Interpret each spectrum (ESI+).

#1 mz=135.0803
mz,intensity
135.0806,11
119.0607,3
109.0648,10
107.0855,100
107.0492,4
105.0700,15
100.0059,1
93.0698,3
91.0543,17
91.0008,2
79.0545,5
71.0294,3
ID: Ion C9H11O+, likely [M+H]+ of C9H10O; structure open. Likely class: Benzene and substituted derivatives. Retention 11.2 min.
Chance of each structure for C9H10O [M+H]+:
  3,4-Dimethylbenzaldehyde, Cc1ccc(C=O)cc1C (0.15)
  2,4-Dimethylbenzaldehyde, Cc1ccc(C=O)c(C)c1 (0.07)
  3,5-Dimethylbenzaldehyde, Cc1cc(C)cc(C=O)c1 (0.04)
  something else (0.74)

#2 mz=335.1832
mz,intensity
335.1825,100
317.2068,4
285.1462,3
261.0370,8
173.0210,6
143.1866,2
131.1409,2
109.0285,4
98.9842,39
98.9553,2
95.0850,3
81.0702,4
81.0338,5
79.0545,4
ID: Ion formula probably C17H28NaO5+. The call may need more than this one scan. Retention 11.2 min.

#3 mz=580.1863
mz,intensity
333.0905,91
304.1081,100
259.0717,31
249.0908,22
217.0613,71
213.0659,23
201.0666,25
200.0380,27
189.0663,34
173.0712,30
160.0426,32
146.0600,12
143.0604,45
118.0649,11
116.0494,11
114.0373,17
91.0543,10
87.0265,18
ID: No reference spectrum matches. Candidate ion formulas, none certain: C28H30N5O7S+, score 0.14. Low-mass fragments fit 143.0604 C9H7N2+, 118.0649 C8H8N+, 116.0494 C8H6N+. Retention 11.3 min.

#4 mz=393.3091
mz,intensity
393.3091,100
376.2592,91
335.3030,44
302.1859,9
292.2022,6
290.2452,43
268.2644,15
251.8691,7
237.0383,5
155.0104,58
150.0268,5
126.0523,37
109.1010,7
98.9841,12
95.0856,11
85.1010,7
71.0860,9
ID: Ion formula probably C21H42N2NaO3+. Retention 11.3 min.

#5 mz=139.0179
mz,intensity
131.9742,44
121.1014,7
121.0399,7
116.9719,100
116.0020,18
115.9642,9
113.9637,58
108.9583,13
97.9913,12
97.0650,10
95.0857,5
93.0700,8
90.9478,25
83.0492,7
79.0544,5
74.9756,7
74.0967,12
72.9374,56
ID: Reads as inorganic or metal-containing ion. Retention 11.3 min.

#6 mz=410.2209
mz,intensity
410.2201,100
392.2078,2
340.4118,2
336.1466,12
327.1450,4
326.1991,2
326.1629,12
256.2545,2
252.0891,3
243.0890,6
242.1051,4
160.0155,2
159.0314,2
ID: Ion formula probably C21H33ClN3O3+. Retention 11.4 min.

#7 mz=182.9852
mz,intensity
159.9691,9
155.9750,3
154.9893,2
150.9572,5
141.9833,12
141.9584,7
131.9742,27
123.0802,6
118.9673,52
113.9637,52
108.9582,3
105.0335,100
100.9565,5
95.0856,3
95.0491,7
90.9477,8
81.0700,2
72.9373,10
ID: Reads as inorganic or metal-containing ion. Retention 11.4 min.

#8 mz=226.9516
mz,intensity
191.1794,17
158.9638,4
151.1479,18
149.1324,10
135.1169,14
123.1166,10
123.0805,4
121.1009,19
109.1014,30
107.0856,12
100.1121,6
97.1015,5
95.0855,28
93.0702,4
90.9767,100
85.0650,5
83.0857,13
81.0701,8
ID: Probably not a sample metabolite as such: salt cluster ion, C3H3O6Na4+. Retention 11.4 min.

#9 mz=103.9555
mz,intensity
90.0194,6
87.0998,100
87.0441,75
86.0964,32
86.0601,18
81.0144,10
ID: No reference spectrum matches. No formula scored well. Retention 11.4 min.

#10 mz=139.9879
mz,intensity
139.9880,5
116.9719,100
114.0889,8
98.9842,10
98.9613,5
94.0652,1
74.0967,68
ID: Reads as inorganic or metal-containing ion. A better scan would help confirm this. Retention 11.4 min.

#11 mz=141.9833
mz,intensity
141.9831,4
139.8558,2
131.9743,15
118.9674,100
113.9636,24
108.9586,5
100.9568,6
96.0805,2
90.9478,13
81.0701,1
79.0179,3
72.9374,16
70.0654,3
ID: Reads as inorganic or metal-containing ion. Retention 11.4 min.

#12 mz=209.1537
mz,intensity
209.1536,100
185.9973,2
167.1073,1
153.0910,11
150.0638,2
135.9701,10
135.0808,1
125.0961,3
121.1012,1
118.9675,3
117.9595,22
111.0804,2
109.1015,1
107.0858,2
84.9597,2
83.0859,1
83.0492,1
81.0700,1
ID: Ion C13H21O2+, likely [M+H]+ of C13H20O2; structure open. Retention 11.4 min.

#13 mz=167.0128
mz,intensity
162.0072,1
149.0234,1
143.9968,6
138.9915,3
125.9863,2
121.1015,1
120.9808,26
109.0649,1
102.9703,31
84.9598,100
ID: Reads as inorganic or metal-containing ion. Retention 11.4 min.

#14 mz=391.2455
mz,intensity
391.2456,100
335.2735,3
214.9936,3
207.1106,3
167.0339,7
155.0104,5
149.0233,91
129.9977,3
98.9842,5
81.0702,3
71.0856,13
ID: Ion formula probably C21H36NaO5+. Retention 11.5 min.

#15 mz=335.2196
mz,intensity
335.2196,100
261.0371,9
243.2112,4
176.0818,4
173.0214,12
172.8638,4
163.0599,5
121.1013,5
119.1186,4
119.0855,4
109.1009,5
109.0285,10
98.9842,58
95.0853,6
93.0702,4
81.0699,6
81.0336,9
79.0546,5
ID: Ion formula probably C18H32NaO4+. The call may need more than this one scan. Retention 11.5 min.

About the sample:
Organisms in the study include: Penicillium, Ampelomyces
Acquired on: Q Exactive
Study design: Validation of annotations of leucinostatins and streptomycins in culture extracts of a fungal symbiont (Penicillium/Ampelomyces). Authentic compounds were co-injected with the extract, with blank injections between samples.
Method: Q Exactive, Scherzo column
Time: 1 week
Material: fungal mycelium culture extract
Project: Fungal symbiont annotation validation
